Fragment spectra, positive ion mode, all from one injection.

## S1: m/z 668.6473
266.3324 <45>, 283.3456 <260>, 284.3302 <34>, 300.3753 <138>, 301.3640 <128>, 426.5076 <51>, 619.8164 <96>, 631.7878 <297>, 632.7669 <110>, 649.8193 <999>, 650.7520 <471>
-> Reads as inorganic or metal-containing ion. Retention time: 24.7 min.

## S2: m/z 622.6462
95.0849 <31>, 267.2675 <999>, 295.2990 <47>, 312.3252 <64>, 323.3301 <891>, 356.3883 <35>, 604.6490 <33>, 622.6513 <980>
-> Ion formula probably C41H84NO2+. Retention time: 24.8 min.
Assigned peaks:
  267.2675 = C18H35O+
  295.2990 = C20H39O+
  312.3252 = C20H42NO+
  323.3301 = C22H43O+
  622.6513 = precursor

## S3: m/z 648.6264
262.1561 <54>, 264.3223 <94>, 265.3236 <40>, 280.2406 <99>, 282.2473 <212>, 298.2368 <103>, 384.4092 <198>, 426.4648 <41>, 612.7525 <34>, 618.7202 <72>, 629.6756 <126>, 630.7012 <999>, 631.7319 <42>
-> Ion formula probably C42H82NO3+. This scan alone may not settle the call. Retention time: 24.8 min.

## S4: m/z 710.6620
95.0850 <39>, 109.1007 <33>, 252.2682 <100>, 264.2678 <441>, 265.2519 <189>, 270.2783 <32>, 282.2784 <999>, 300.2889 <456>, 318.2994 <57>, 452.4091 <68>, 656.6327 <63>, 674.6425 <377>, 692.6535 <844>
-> A weak lead: Cer 44:1;O4, C44H87NO5, [M+H]+. Retention time: 24.7 min.
Assigned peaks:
  252.2682 = C17H34N+
  264.2678 = C18H34N+
  265.2519 = C18H33O+
  282.2784 = C18H36NO+
  300.2889 = C18H38NO2+
  318.2994 = C18H40NO3+
  452.4091 = C28H54NO3+
  656.6327 = C44H82NO2+ loss of 3 H2O
  674.6425 = C44H84NO3+ loss of 2 H2O
  692.6535 = C44H86NO4+ loss of H2O

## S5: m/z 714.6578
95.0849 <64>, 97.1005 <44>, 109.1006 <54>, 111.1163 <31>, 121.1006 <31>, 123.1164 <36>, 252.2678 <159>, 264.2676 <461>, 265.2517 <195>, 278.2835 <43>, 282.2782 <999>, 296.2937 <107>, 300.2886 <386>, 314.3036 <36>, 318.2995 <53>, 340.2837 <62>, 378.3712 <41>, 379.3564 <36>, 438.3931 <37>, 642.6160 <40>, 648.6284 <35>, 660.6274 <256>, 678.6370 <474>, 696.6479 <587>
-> A weak lead: Cer 43:0;O5, C43H87NO6, [M+H]+. Retention time: 24.6 min.
Assigned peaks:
  95.0849 = C7H11+
  97.1005 = C7H13+
  109.1006 = C8H13+
  252.2678 = C17H34N+
  264.2676 = C18H34N+
  265.2517 = C18H33O+
  278.2835 = C19H36N+
  282.2782 = C18H36NO+
  296.2937 = C19H38NO+
  300.2886 = C18H38NO2+
  318.2995 = C18H40NO3+
  340.2837 = C20H38NO3+
  378.3712 = C25H48NO+
  660.6274 = C43H82NO3+ loss of 3 H2O
  678.6370 = C43H84NO4+ loss of 2 H2O
  696.6479 = C43H86NO5+ loss of H2O

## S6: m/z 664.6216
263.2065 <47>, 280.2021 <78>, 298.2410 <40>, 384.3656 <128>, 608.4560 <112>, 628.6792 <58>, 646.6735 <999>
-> Ion formula C42H82NO4+; adduct and structure open. This scan alone may not settle the call. Some main peaks are unassigned, so the spectrum may be mixed. Retention time: 24.8 min.

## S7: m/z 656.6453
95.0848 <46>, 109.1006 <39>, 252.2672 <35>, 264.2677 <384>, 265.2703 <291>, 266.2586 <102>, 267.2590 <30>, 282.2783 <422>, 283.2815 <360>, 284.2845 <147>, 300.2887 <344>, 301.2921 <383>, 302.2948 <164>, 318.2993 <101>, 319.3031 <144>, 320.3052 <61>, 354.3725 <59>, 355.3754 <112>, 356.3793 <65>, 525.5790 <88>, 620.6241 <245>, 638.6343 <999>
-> Neutral losses: H2O to 638.6343, 2 H2O to 620.6241. Retention time: 24.7 min.

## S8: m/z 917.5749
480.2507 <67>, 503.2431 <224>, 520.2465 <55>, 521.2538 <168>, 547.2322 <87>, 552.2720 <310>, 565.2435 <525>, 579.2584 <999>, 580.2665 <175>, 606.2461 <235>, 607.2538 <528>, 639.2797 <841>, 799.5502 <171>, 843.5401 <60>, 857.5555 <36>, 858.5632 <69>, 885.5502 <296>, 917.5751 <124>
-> Ion formula probably C56H77N4O7+. Retention time: 24.7 min.
Possible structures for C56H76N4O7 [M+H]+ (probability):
  0.27 C=Cc1c(C)c2cc3nc(c4c5nc(cc6[nH]c(cc1[nH]2)c(C)c6CC)C(C)=C5C(=O)OC4(OC)C(=O)OC)C(CCC(=O)OCC=C(C)CCCC(C)CCCC(C)CCCC(C)C)C3C
  0.04 C=Cc1c2[nH]c(c1C)C=C1N=C(C(=C(O)C(=O)OC)C3=NC(=CC4=NC(=C2)C(C)=C4CC)C(C)=C3C(=O)OC)C(CCC(=O)OCC=C(C)CCCC(C)CCCC(C)CCCC(C)C)C1C
  0.69 not listed
Assigned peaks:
  480.2507 = C32H34NO3+
  520.2465 = C34H34NO4+
  547.2322 = C33H31N4O4+
  552.2720 = C35H38NO5+
  565.2435 = C33H33N4O5+
  579.2584 = C34H35N4O5+
  580.2665 = C36H38NO6+
  606.2461 = C37H36NO7+
  607.2538 = C35H35N4O6+
  639.2797 = C36H39N4O7+
  843.5401 = C53H71N4O5+ loss of C3H6O2
  885.5502 = C55H73N4O6+ loss of CH4O
  917.5751 = precursor

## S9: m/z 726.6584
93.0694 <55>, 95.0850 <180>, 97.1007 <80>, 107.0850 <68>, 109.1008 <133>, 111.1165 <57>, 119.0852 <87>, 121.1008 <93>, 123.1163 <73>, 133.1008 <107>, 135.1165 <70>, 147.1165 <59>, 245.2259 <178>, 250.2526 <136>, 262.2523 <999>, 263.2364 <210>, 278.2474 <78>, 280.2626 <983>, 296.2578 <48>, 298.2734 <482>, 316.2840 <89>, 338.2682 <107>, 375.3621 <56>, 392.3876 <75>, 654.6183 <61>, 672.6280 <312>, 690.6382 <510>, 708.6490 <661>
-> A weak lead: Cer 44:1;O5, C44H87NO6, [M+H]+. Retention time: 24.6 min.
Assigned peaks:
  93.0694 = C7H9+
  95.0850 = C7H11+
  97.1007 = C7H13+
  107.0850 = C8H11+
  109.1008 = C8H13+
  111.1165 = C8H15+
  119.0852 = C9H11+
  121.1008 = C9H13+
  123.1163 = C9H15+
  133.1008 = C10H13+
  135.1165 = C10H15+
  147.1165 = C11H15+
  245.2259 = C18H29+
  250.2526 = C17H32N+
  262.2523 = C18H32N+
  263.2364 = C18H31O+
  278.2474 = C18H32NO+
  280.2626 = C18H34NO+
  296.2578 = C18H34NO2+
  298.2734 = C18H36NO2+
  316.2840 = C18H38NO3+
  338.2682 = C20H36NO3+
  375.3621 = C26H47O+
  392.3876 = C26H50NO+
  654.6183 = C44H80NO2+ loss of H8O4
  672.6280 = C44H82NO3+ loss of 3 H2O
  690.6382 = C44H84NO4+ loss of 2 H2O
  708.6490 = C44H86NO5+ loss of H2O

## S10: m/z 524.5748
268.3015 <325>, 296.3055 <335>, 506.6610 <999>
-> Ion formula probably C35H74NO+. This scan alone may not settle the call. Retention time: 24.6 min.

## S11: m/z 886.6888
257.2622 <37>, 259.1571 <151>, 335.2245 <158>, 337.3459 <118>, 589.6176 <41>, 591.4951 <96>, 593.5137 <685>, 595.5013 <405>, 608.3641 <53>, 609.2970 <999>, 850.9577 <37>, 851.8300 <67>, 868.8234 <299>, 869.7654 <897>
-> Ion formula probably C57H92NO6+. Some main peaks are unassigned, so the spectrum may be mixed. Retention time: 24.6 min.

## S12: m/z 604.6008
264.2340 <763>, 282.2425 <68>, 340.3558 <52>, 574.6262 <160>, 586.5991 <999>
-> Ion formula C40H78NO2+; adduct and structure open. This scan alone may not settle the call. Retention time: 24.8 min.

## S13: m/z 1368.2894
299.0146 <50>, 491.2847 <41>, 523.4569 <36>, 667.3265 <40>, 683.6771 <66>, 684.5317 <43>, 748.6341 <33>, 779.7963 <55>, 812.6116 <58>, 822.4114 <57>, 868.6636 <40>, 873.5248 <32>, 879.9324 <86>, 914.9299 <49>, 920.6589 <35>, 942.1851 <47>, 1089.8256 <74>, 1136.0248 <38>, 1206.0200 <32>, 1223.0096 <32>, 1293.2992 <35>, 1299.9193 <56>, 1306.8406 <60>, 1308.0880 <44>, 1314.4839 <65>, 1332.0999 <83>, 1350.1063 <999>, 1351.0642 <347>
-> Ion formula C84H171N2O10+; adduct and structure open. Another ion of the same compound would help confirm this. Some main peaks are unassigned, so the spectrum may be mixed. Retention time: 24.8 min.

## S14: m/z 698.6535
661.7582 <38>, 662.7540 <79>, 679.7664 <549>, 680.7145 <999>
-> Ion formula probably C43H86NO5+. What was isolated is the M+2 isotope of that ion. Retention time: 24.8 min.

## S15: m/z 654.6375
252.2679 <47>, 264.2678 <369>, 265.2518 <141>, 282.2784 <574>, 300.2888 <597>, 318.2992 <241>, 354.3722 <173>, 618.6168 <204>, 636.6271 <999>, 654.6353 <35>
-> Likely the lipid Cer 41:0;O3 (C41H83NO4, [M+H]+). Retention time: 24.7 min.
Assigned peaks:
  252.2679 = C17H34N+
  264.2678 = C18H34N+
  265.2518 = C18H33O+
  282.2784 = C18H36NO+
  300.2888 = C18H38NO2+
  318.2992 = C18H40NO3+
  354.3722 = C23H48NO+
  618.6168 = C41H80NO2+ loss of 2 H2O
  636.6271 = C41H82NO3+ loss of H2O
  654.6353 = precursor

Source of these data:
Source given for the study: soil microbial community
Mass spectrometer: LTQ Orbitrap Velos Pro
Sample metadata: time: 180 min after wet-up; material: arid grassland soil; treatment: rewetting with water to 19% gravimetric water; method: LC-MS/MS positive mode, reversed-phase lipidomics
Title: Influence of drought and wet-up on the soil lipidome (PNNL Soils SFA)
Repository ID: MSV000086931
